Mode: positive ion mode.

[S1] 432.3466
432.3478 12 [precursor]
430.3296 13
415.3403 20
414.3376 100 [C27H44NO2+ (H2O lost)]
414.2276 5
228.1091 4
173.1308 4
135.1176 4 [C10H15+]
Assignment: Tentative composition C27H46NO3+. (p = 0.83). Observed at 257 s.

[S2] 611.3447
611.3456 87 [precursor]
609.3318 11
608.3169 7
593.3281 7
591.3069 8
590.3036 31
465.2191 8 [C30H29N2O3+]
301.1542 13 [C17H21N2O3+]
294.1891 24
293.1865 100 [C16H25N2O3+]
276.1769 8
275.1760 33 [C16H23N2O2+]
168.1029 53 [C9H14NO2+]
150.0916 49 [C9H12NO+]
Assignment: Likely formula C33H46N4O7 ([M+H]+, ion C33H47N4O7+). (p = 0.79). Observed at 264 s.

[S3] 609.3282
609.3315 7 [precursor]
306.1531 4
305.1870 28 [C17H25N2O3+]
305.1479 11
301.1563 10
287.1418 5
245.1284 4 [C14H17N2O2+]
181.1055 13
180.1021 100 [C10H14NO2+]
Assignment: Tentative composition C33H45N4O7+. Class: Tetrapyrroles and derivatives. (p = 0.79). Observed at 257 s.
Possible structures for C33H44N4O7 [M+H]+ (probability): 0.13 CCC1=C(C)C(Cc2[nH]c(Cc3[nH]c(CC4NC(=O)C(C)=C4CCO)c(C)c3CCC(=O)O)c(CCC(=O)O)c2C)NC1=O; 0.87 something else

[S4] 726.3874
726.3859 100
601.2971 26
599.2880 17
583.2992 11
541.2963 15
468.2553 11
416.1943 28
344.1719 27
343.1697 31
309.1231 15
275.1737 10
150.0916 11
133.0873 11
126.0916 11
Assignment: Fragments with one fitting formula: 150.0916 C9H12NO+, 126.0916 C7H12NO+. Observed at 286 s.

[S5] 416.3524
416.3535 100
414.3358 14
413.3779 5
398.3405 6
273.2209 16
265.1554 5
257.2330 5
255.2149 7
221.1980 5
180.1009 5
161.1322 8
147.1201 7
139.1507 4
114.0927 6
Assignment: [M+H]+ of C27H45NO2; best candidate, uncertain: Tomatidine, CC1CCC2(NC1)OC1CC3C4CCC5CC(O)CCC5(C)C4CCC3(C)C1C2C. Observed at 285 s.

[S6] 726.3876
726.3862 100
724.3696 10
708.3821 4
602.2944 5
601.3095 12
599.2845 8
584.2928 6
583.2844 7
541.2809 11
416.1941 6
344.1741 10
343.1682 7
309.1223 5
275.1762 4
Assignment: Not annotated. Observed at 287 s.

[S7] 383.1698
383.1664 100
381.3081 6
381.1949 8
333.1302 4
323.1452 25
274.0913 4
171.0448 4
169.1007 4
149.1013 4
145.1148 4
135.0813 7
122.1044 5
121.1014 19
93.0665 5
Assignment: Fragments with one fitting formula: 121.1014 C9H13+. Observed at 284 s.

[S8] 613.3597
613.3591 17 [precursor]
306.1887 9
305.1852 32 [C17H25N2O3+]
181.1059 14
180.1021 100 [C10H14NO2+]
Assignment: Tentative composition C33H49N4O7+. Class: Tetrapyrroles and derivatives. (p = 0.70). Observed at 259 s.

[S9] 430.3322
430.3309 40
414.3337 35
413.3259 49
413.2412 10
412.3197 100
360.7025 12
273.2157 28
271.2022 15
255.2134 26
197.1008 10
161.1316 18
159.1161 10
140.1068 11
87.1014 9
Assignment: The ion is C27H44NO3+. Observed at 280 s.

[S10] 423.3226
423.3207 82 [precursor]
407.3200 5
406.3151 30
405.3113 100 [C24H41N2O3+ (H2O lost)]
388.3046 8
387.3002 24 [C24H39N2O2+ (2 H2O lost)]
258.1911 5
257.1906 23
229.1944 6 [C17H25+]
187.1112 4 [C13H15O+]
157.0966 7 [C7H13N2O2+]
131.1180 23 [C6H15N2O+]
115.0871 7 [C5H11N2O+]
114.0909 14 [C6H12NO+]
Assignment: Likely formula C24H42N2O4 ([M+H]+, ion C24H43N2O4+). (p = 0.85). Observed at 284 s.

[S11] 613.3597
613.3604 14 [precursor]
306.1916 5
305.1854 27 [C17H25N2O3+]
181.1045 13
180.1020 100 [C10H14NO2+]
Assignment: Tentative composition C33H49N4O7+. (p = 0.70). Observed at 258 s.

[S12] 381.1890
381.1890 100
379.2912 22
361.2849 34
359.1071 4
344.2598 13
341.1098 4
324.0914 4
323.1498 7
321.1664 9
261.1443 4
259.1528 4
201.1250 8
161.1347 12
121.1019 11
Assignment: Tentative composition C18H30NaO7+. A better scan would help confirm this. Observed at 287 s.

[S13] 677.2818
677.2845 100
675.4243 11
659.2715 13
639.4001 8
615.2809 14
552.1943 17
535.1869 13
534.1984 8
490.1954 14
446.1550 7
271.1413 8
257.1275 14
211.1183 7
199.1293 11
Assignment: Precursor loses H2O to 659.2715. Observed at 261 s.

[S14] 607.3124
607.3117 32 [precursor]
590.3002 46
589.3000 100
466.2336 22 [C26H32N3O5+]
465.2255 43 [C26H31N3O5+•]
464.2166 55
346.1884 15 [C19H26N2O4+•]
305.1781 18 [C21H23NO+•]
305.1483 33
302.1553 17
301.1528 59 [C14H23NO6+•]
299.1395 24 [C17H19N2O3+]
287.1436 20 [C21H19O+]
180.1009 51 [C8H12N4O+•]
Assignment: Likely formula C33H42N4O7 ([M+H]+, ion C33H43N4O7+). Class: Tetrapyrroles and derivatives. (p = 0.94). Observed at 260 s.

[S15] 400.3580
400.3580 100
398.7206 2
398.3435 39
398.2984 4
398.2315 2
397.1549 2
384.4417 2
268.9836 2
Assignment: The ion is C27H46NO+. A better scan would help confirm this. Observed at 282 s.

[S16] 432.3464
432.3500 33 [precursor]
430.3299 11
430.2634 15
418.0239 5
416.3438 8
415.3395 33
415.2351 4
414.3362 100 [C27H44NO2+ (H2O lost)]
413.3282 6
412.3212 5
360.1674 5
241.1098 5
128.0754 5
112.0782 9
Assignment: Tentative composition C27H46NO3+. (p = 0.57). Observed at 258 s.

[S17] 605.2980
605.3010 16 [precursor]
589.3372 6
589.2988 15
481.2159 8
465.2326 7
305.1889 12 [C20H23N3+•]
305.1495 42 [C16H21N2O4+]
302.1566 23
301.1552 100 [C17H21N2O3+]
288.1463 5
287.1396 15 [C16H19N2O3+]
273.1619 9
245.1286 9 [C14H17N2O2+]
180.1027 64 [C10H14NO2+]
Assignment: Tentative composition C33H41N4O7+. Class: Tetrapyrroles and derivatives. (p = 0.83). Observed at 266 s.

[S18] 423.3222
423.3226 74 [precursor]
406.3161 20
405.3113 100 [C24H41N2O3+ (H2O lost)]
388.3092 10 [C24H40N2O2+•]
387.3011 29 [C24H39N2O2+ (2 H2O lost)]
257.1898 16
247.2081 5
157.0972 12 [C7H13N2O2+]
131.1172 16 [C6H15N2O+]
115.0851 4
114.0914 13 [C6H12NO+]
Assignment: Likely formula C24H42N2O4 ([M+H]+, ion C24H43N2O4+). (p = 0.85). Observed at 285 s.

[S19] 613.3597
613.3566 20 [precursor]
611.3390 7
306.1899 10
305.1857 55 [C17H25N2O3+]
303.1716 4 [C17H23N2O3+]
181.1057 14
180.1023 100 [C10H14NO2+]
Assignment: Likely formula C33H48N4O7 ([M+H]+, ion C33H49N4O7+). Class: Tetrapyrroles and derivatives. (p = 0.70). Observed at 254 s.

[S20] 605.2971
605.2935 11 [precursor]
589.3029 26
465.2207 11
464.2191 10 [C26H30N3O5+]
421.2343 6 [C22H33N2O6+]
346.1935 7
305.1500 19 [C16H21N2O4+]
302.1566 17
301.1554 100 [C17H21N2O3+]
299.1377 11
287.1355 7 [C11H19N4O5+]
273.1613 8
259.1436 4 [C15H19N2O2+]
180.1019 33 [C10H14NO2+]
Assignment: Likely formula C33H40N4O7 ([M+H]+, ion C33H41N4O7+). Class: Tetrapyrroles and derivatives. (p = 0.87). Observed at 265 s.

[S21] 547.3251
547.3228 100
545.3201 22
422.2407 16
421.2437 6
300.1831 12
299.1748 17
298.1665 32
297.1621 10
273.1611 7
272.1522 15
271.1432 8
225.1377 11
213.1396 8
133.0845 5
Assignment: Unassigned. Observed at 255 s.

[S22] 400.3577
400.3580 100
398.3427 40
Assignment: The ion is C27H46NO+. A better scan would help confirm this. Observed at 283 s.

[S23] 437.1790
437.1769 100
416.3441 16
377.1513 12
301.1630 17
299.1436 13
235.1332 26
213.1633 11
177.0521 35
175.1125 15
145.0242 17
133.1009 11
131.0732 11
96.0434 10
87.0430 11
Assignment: Tentative composition C20H30NaO9+. A better scan would help confirm this. Observed at 264 s.

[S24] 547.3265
547.3264 100 [precursor]
545.3136 25
423.2491 17
422.2427 28 [C25H32N3O3+]
299.1753 24 [C18H23N2O2+]
298.1638 22 [C13H22N4O4+•]
297.1580 16
273.1562 6 [C11H21N4O4+]
272.1483 20 [C11H20N4O4+•]
271.1414 15
239.1540 6 [C16H19N2+]
225.1433 6
177.1105 7
133.0858 10
Assignment: Likely formula C32H42N4O4 ([M+H]+, ion C32H43N4O4+). A better scan would help confirm this. (p = 0.71). Observed at 254 s.

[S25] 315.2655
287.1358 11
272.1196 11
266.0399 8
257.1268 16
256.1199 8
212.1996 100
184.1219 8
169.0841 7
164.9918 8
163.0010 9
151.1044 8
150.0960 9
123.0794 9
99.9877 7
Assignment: Tentative composition C17H35N2O3+. A better scan would help confirm this. Observed at 253 s.

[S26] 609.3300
609.3300 26 [precursor]
606.3018 6
306.1506 11
305.1857 17 [C17H25N2O3+]
305.1501 44 [C16H21N2O4+]
302.1573 39
301.1548 100 [C17H21N2O3+]
287.1393 19 [C16H19N2O3+]
273.1611 8
245.1296 5 [C14H17N2O2+]
181.1062 8
180.1016 52 [C10H14NO2+]
138.0934 4
Assignment: Likely formula C33H44N4O7 ([M+H]+, ion C33H45N4O7+). Class: Tetrapyrroles and derivatives. A better scan would help confirm this. (p = 0.90). Observed at 267 s.

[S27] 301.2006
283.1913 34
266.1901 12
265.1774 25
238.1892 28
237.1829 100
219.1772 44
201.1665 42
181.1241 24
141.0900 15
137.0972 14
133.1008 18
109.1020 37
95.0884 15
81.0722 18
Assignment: Tentative composition C16H29O5+. Observed at 269 s.

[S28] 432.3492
432.3464 9 [precursor]
430.3320 31
430.2742 7
423.1598 6
415.3434 26 [C27H45NO2+•]
414.3369 100 [C27H44NO2+ (H2O lost)]
350.2583 6
189.1649 6 [C14H21+]
189.1181 6
180.1034 10
171.1122 10
146.0316 7
116.0736 7
83.0873 7
Assignment: Tentative composition C27H46NO3+. A better scan would help confirm this. (p = 0.80). Observed at 256 s.

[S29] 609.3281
609.3273 8
305.1853 26 [C17H25N2O3+]
305.1490 11 [C16H21N2O4+]
302.1575 4
181.1083 5
180.1022 100 [C10H14NO2+]
Assignment: Tentative composition C33H45N4O7+. Class: Tetrapyrroles and derivatives. (p = 0.79). Observed at 258 s.

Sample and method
Sample origin: Homo sapiens
Mass spectrometer: maXis impact HD
Study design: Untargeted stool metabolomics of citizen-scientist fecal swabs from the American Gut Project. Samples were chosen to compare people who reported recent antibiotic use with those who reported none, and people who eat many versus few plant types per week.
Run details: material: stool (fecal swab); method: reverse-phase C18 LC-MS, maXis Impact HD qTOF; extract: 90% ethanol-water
Project: American Gut Phase 1 - Metabolomics
Tags: human, stool, fecal, metabolome
Accession: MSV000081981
